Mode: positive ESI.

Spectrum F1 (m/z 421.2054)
- above 20% of base peak: 421.2047 [precursor] 162.0550 [C9H8NO2+]
- 5-20%: 363.1989 84.0814 [C5H10N+] 260.1762 [C15H22N3O+] 324.1535 [C13H23N3NaO5+] 86.0970 [C5H12N+] 211.0690 [C7H12N2NaO4+] 116.0710 [C5H10NO2+]
- below 5%: 129.1025 [C6H13N2O+] 161.0471 [C9H7NO2+•] 278.1479 [C12H21N3NaO3+] 272.0665 207.0525 179.1179 [C10H15N2O+] 193.0587 [C7H10N2NaO3+] 206.0451 [C10H8NO4+] 120.0810 [C8H10N+] 298.0457 130.0864 [C6H12NO2+] 188.0342 [C10H6NO3+] 84.0452 [C4H6NO+] 278.1860 [C15H24N3O2+] 161.1075 [C10H13N2+] 288.1723 [C16H22N3O2+] 110.0719 [C5H8N3+] 130.0501 [C5H8NO3+] 340.0815 163.1230 [C10H15N2+] 403.1909 271.0633 306.1816 [C16H24N3O3+] 81.0342 [C5H5O+]
ID: Likely formula C18H30N4O6 ([M+Na]+, ion C18H30N4NaO6+). A better scan would help confirm this. Confidence 0.88. RT = 3.8 min.
Candidates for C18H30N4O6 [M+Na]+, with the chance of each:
  CCC(C)C(NC(=O)C(CCC(N)=O)NC(C)=O)C(=O)N1CCCC1C(=O)O (in silico): 0.10
  not listed: 0.90

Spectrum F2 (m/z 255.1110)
- above 20% of base peak: 255.1104 [precursor]
- 5-20%: 150.0915 [C9H12NO+] 144.0809 [C10H10N+] 122.0967 [C8H12N+]
- below 5%: 152.1071 [C9H14NO+] 219.1361 84.0813 [C5H10N+] 93.0704 [C7H9+] 237.1588 237.1112 81.0707 [C6H9+] 107.0860 [C8H11+] 209.0810 [C12H12NNaO+•] 105.0704 [C8H9+] 173.1327 135.0808 [C9H11O+] 95.0860 [C7H11+] 237.0770 79.0549 [C6H7+] 159.1169 [C12H15+] 209.1282 191.1430 95.0495 [C6H7O+] 177.1275 201.1269 131.0852 [C10H11+] 133.1010 [C10H13+] 109.1014 [C8H13+] 119.0857 [C9H11+] 175.1115 [C12H15O+] 121.0647 [C8H9O+] 97.0651 [C6H9O+] 193.0853 149.0957 [C10H13O+] 81.0339 [C5H5O+] 121.1014 [C9H13+]
ID: Ion formula probably C13H16N2NaO2+. Another ion of the same compound would help confirm this. Confidence 0.63. RT = 3.8 min

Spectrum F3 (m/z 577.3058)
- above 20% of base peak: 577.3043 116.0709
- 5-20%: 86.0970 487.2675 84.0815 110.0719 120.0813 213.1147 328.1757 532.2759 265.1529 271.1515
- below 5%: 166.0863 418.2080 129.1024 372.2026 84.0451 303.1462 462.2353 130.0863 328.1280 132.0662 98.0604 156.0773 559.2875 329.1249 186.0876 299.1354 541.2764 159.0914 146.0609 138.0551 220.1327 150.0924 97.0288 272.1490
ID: Low-mass fragments fit 159.0914 C10H11N2+, 138.0551 C7H8NO2+, 132.0662 C5H10NO3+, 130.0863 C6H12NO2+, 129.1024 C6H13N2O+, 120.0813 C8H10N+, 116.0709 C5H10NO2+, 98.0604 C5H8NO+, 97.0288 C5H5O2+, 86.0970 C5H12N+, 84.0815 C5H10N+, 84.0451 C4H6NO+. No confident formula. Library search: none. RT = 3.9 min

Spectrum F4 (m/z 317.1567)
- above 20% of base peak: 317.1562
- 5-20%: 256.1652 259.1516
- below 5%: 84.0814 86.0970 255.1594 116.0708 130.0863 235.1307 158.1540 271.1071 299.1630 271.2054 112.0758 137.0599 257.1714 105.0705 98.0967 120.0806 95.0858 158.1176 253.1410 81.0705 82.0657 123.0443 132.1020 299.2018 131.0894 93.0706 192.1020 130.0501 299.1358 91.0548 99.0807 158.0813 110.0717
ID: Low-mass fragments fit 158.1540 C9H20NO+, 158.1176 C8H16NO2+, 158.0813 C7H12NO3+, 132.1020 C6H14NO2+, 130.0863 C6H12NO2+, 130.0501 C5H8NO3+, 123.0443 C7H7O2+, 120.0806 C8H10N+, 116.0708 C5H10NO2+, 112.0758 C6H10NO+, 105.0705 C8H9+, 99.0807 C6H11O+, 98.0967 C6H12N+, 95.0858 C7H11+, 93.0706 C7H9+, 91.0548 C7H7+, 86.0970 C5H12N+, 84.0814 C5H10N+, 82.0657 C5H8N+, 81.0705 C6H9+. No confident formula. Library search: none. RT = 3.9 min

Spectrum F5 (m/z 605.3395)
- above 20% of base peak: 236.1128 [C9H18NO6+] 349.1970 [C15H29N2O7+] 377.1920 [C16H29N2O8+] 490.2760 [C22H40N3O9+]
- 5-20%: 86.0970 [C5H12N+] 116.0709 [C5H10NO2+] 229.1547 [C11H21N2O3+] 132.0657 [C5H10NO3+] 218.1024 [C9H16NO5+] 187.1441 [C9H19N2O2+] 331.1862 [C15H27N2O6+] 359.1814 [C16H27N2O7+] 263.1233 [C10H19N2O6+]
- below 5%: 117.0549 [C5H9O3+]
ID: Likely formula C27H48N4O11 ([M+H]+, ion C27H49N4O11+). A better scan would help confirm this. Confidence 0.75. RT = 3.9 min

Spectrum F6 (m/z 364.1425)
- above 20% of base peak: 122.0273 [C3H8NO2S+] 251.1002 364.1433 [precursor] 229.0893 [C11H17O3S+] 225.1122 [C12H17O4+] 282.1159 [C14H20NO3S+] 328.1212 [C15H22NO5S+] 202.0170 [C7H8NO4S+] 120.0811 [C8H10N+] 219.1496 189.0910 [C12H13O2+]
- 5-20%: 161.0962 [C11H13O+] 116.0709 [C5H10NO2+] 76.0222 [C2H6NS+] 346.1864 310.1106 [C15H20NO4S+] 136.0618 300.1264 [C14H22NO4S+] 133.1014 [C10H13+] 154.0475 311.0911 267.1315 156.0114 [C6H6NO2S+] 207.1013 [C12H15O3+] 86.0971 [C5H12N+] 257.0842 [C12H17O4S+] 179.1068 [C11H15O2+] 275.0955 [C12H19O5S+] 84.0815 [C5H10N+] 243.1224 [C12H19O5+] 184.0066 [C7H6NO3S+] 109.0287 [C6H5O2+] 105.0009 [C3H5O2S+] 346.1328 [C15H24NO6S+] 107.0494 [C7H7O+] 171.0803 [C12H11O+]
ID: Likely formula C15H25NO7S ([M+H]+, ion C15H26NO7S+). Class: Carboxylic acids and derivatives. A better scan would help confirm this. Confidence 0.91. RT = 4.0 min

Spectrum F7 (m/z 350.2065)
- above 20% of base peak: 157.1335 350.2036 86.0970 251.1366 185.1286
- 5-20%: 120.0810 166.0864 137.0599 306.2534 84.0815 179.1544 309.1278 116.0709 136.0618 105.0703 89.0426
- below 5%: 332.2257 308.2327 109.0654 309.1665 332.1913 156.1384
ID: Low-mass fragments fit 136.0618 C5H6N5+, 120.0810 C8H10N+, 116.0709 C5H10NO2+, 105.0703 C8H9+, 86.0970 C5H12N+, 84.0815 C5H10N+. No confident formula. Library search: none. RT = 4.1 min

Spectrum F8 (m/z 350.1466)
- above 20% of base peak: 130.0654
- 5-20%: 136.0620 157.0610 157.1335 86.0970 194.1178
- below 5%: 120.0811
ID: Low-mass fragments fit 157.0610 C6H9N2O3+, 136.0620 C5H6N5+, 130.0654 C9H8N+, 86.0970 C5H12N+. Candidate ion formulas, none certain: C15H20N5O5+, score 0.08. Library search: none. RT = 4.2 min

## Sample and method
MS platform: Q Exactive
Study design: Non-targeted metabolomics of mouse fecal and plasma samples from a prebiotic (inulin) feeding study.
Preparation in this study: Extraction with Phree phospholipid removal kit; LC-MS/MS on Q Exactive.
Run type: pooled QC
Title: Plasma and Fecal Samples
Tags: metabolomics, plasma
Repository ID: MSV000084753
